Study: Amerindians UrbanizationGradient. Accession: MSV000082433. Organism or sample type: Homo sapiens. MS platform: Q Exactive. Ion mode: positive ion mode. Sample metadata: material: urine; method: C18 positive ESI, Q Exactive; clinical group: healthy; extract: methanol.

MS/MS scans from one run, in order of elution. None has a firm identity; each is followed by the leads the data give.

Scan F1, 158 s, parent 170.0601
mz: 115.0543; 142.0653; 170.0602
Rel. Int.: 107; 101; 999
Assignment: Ion formula C11H8NO+; adduct and structure open. (p = 1.00).
Peak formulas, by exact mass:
- 170.0602 = C11H8NO+ (precursor)
- 142.0653 = C10H8N+
- 115.0543 = C9H7+
Chance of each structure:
- 3-amino-2-naphthoic acid, Nc1cc2ccccc2cc1C(=O)O as [M+H-H2O]+, p=13%
- Indoleacrylic acid, O=C(O)C=Cc1c[nH]c2ccccc12 as [M+H-H2O]+, p=4%
- pyrrolo[1,2-a]indol-4-one, O=C1c2ccccc2-n2cccc21 as [M+H]+, p=4%
- 2H-indeno[1,2-c]pyrrol-4-one, O=C1c2ccccc2-c2c[nH]cc21 as [M+H]+, p=3%
- 1H-indeno[1,2-b]pyrrol-4-one, O=C1c2ccccc2-c2[nH]ccc21 as [M+H]+, p=3%
- not listed, p=73%

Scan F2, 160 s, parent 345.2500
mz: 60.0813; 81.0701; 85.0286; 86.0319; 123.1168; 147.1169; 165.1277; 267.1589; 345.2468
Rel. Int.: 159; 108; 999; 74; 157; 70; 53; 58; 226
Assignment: Tentative composition C16H33N4O4+. The call may need more than this one scan. (p = 0.56).
Peak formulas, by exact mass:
- 345.2468 = C16H33N4O4+ (precursor)
- 165.1277 = C11H17O+
- 147.1169 = C11H15+
- 123.1168 = C9H15+
- 85.0286 = C4H5O2+
- 81.0701 = C6H9+
- 60.0813 = C3H10N+

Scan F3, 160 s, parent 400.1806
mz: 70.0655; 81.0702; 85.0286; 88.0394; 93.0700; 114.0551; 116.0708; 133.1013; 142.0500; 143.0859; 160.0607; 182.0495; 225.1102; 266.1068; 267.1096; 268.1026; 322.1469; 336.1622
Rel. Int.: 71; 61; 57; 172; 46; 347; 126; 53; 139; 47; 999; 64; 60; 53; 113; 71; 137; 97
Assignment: Low-mass fragments fit 142.0500 C6H8NO3+, 133.1013 C10H13+, 116.0708 C5H10NO2+, 114.0551 C5H8NO2+, 88.0394 C3H6NO2+, 85.0286 C4H5O2+, 81.0702 C6H9+, 70.0655 C4H8N+.
